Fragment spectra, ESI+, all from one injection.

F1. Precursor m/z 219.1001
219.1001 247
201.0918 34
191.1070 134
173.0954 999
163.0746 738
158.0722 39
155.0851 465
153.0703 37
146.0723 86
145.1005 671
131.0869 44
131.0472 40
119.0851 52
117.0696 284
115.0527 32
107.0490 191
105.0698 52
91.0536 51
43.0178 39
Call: The ion is C13H15O3+. Likely class: Phenylpropanoic acids.
Possible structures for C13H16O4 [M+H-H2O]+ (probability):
  0.30 Ibuprofen carboxy acid, CC(Cc1ccc(C(C)C(=O)O)cc1)C(=O)O
  0.70 something else
Peak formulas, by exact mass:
  m/z 91.0536 C7H7+
  m/z 105.0698 C8H9+
  m/z 107.0490 C7H7O+
  m/z 117.0696 C9H9+
  m/z 119.0851 C9H11+
  m/z 145.1005 C11H13+ (loss of C2H2O3)
  m/z 155.0851 C12H11+ (loss of CH2O2 + H2O)
  m/z 163.0746 C10H11O2+ (loss of C3H4O)
  m/z 173.0954 C12H13O+ (loss of CH2O2)
  m/z 191.1070 C12H15O2+ (loss of CO)
  m/z 219.1001 C13H15O3+ (precursor)

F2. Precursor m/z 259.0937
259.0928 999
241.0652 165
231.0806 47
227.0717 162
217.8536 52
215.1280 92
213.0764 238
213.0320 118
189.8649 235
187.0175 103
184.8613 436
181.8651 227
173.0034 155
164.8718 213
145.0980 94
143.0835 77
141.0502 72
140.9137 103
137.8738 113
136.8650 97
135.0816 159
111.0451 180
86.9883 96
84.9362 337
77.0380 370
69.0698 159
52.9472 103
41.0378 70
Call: Best ion formula, uncertain: C13H16NaO4+. Another ion of the same compound would help confirm this. Much of the strong signal is not assigned to this ion.

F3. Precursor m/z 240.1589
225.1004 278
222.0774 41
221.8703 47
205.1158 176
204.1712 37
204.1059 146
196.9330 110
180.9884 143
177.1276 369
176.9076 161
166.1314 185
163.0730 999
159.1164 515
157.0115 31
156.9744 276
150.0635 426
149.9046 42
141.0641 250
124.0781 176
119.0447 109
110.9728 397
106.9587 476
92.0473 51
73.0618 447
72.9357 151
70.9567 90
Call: Best ion formula, uncertain: C13H22NO3+. Much of the strong signal is not assigned to this ion.

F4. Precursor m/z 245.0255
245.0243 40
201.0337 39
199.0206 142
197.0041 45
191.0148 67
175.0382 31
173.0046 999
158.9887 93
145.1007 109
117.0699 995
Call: Losses from the precursor: CH2O2 to 199.0206. Formula candidates: C13H9O3S+, score 0.17. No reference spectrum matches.

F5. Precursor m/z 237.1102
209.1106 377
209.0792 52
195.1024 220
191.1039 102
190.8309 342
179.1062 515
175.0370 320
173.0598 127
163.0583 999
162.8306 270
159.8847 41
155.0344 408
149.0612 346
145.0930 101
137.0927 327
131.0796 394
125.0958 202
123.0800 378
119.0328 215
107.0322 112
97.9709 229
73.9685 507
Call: Losses from the precursor: CH2O2 to 191.1039. Low-mass fragments fit 125.0958 C8H13O+. Formula: undetermined. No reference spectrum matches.

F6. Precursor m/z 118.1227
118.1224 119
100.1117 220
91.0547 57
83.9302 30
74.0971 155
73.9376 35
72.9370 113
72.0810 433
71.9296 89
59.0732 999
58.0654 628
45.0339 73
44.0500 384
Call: [M+H]+ of C6H15NO, probably N,N-Diethylethanolamine, CCN(CC)CCO. Likely class: Organonitrogen compounds.
Possible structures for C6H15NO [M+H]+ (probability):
  0.79 N,N-Diethylethanolamine, CCN(CC)CCO
  0.21 something else
Peak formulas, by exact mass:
  m/z 44.0500 C2H6N+ (loss of C4H10O)
  m/z 45.0339 C2H5O+ (loss of C4H11N)
  m/z 58.0654 C3H8N+ (loss of C3H8O)
  m/z 72.0810 C4H10N+ (loss of C2H6O)
  m/z 74.0971 C4H12N+ (loss of C2H4O)
  m/z 100.1117 C6H14N+ (loss of H2O)
  m/z 118.1224 C6H16NO+ (precursor)

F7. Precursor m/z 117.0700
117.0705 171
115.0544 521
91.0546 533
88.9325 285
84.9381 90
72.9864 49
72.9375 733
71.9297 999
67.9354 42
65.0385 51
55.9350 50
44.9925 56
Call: Low-mass fragments fit 115.0544 C9H7+, 91.0546 C7H7+, 65.0385 C5H5+. Commonly read as 91.0546 (benzyl or tropylium), though other structures fit. Formula: undetermined. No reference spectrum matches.

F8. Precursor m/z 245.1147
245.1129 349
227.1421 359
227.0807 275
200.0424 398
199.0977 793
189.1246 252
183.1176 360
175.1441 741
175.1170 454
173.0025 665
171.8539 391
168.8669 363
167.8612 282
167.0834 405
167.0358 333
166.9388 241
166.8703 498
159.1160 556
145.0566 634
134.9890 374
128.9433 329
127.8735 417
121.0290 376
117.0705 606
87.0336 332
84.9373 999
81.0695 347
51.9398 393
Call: Best ion formula, uncertain: C13H18NaO3+. This scan alone may not settle the call. Much of the strong signal is not assigned to this ion.

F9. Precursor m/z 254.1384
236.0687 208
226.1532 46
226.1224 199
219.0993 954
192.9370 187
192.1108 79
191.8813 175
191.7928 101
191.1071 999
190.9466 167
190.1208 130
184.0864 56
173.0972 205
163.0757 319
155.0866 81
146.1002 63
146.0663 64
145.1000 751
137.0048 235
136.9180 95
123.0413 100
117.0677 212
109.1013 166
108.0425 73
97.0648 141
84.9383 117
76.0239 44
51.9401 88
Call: Best ion formula, uncertain: C13H20NO4+. This scan alone may not settle the call.

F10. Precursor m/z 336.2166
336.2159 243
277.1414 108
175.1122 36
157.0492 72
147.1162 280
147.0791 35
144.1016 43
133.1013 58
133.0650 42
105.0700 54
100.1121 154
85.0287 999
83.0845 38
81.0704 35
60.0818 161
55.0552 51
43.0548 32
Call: Tentatively the lipid CAR 12:4 (C19H29NO4, [M+H]+).
Peak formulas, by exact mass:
  m/z 85.0287 C4H5O2+
  m/z 100.1121 C6H14N+
  m/z 105.0700 C8H9+
  m/z 133.0650 C9H9O+
  m/z 133.1013 C10H13+
  m/z 144.1016 C7H14NO2+
  m/z 147.1162 C11H15+
  m/z 157.0492 C7H9O4+
  m/z 277.1414 C16H21O4+ (loss of C3H9N)
  m/z 336.2159 C19H30NO4+ (precursor)

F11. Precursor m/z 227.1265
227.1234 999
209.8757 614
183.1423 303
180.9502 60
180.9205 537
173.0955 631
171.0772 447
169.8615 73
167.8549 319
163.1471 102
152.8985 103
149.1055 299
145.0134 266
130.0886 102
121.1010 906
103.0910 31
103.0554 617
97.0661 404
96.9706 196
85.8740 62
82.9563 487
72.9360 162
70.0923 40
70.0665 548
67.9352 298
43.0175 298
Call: Losses from the precursor: 3 H2O to 173.0955. Low-mass fragments fit 121.1010 C9H13+, 43.0175 C2H3O+. Formula: undetermined. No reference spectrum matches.

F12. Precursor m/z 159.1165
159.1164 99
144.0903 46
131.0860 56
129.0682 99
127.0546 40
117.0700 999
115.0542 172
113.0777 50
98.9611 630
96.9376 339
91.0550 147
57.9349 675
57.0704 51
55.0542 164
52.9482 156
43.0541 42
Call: The ion is C12H15+. Another ion of the same compound would help confirm this. Much of the strong signal is not assigned to this ion.

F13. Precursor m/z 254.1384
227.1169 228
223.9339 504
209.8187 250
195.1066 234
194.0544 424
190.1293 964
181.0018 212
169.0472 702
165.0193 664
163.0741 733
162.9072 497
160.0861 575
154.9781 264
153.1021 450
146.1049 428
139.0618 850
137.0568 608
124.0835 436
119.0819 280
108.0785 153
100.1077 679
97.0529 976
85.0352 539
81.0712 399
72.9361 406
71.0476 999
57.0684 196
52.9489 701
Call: Best ion formula, uncertain: C13H20NO4+. This scan alone may not settle the call. Much of the strong signal is not assigned to this ion.

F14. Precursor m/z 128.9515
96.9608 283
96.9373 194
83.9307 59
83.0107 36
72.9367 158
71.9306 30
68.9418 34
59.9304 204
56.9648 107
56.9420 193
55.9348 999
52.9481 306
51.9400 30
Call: Likely inorganic or metal-containing ion.

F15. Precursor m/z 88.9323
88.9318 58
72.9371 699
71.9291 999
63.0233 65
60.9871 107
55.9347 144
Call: Likely inorganic or metal-containing ion.

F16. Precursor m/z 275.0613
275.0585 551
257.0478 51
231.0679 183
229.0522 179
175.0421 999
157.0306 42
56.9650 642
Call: Probably not a sample metabolite as such: calcium adduct ion, CaC13H16N2Cl+.

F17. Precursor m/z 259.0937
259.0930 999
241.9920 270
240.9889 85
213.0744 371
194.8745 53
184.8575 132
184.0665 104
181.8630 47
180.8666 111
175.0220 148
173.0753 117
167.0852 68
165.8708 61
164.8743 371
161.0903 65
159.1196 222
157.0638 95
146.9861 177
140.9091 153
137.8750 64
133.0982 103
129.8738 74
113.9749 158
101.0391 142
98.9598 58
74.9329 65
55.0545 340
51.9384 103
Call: Best ion formula, uncertain: C13H16NaO4+. Another ion of the same compound would help confirm this. Much of the strong signal is not assigned to this ion.

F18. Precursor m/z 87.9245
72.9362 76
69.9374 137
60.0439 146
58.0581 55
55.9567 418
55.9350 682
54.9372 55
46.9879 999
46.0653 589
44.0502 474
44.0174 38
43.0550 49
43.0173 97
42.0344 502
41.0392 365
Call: Formula: undetermined. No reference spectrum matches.

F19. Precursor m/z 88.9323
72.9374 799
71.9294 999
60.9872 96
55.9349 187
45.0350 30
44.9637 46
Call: Likely inorganic or metal-containing ion.

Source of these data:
Species: Homo sapiens
MS platform: 6545 Q-TOF LC/MS
Study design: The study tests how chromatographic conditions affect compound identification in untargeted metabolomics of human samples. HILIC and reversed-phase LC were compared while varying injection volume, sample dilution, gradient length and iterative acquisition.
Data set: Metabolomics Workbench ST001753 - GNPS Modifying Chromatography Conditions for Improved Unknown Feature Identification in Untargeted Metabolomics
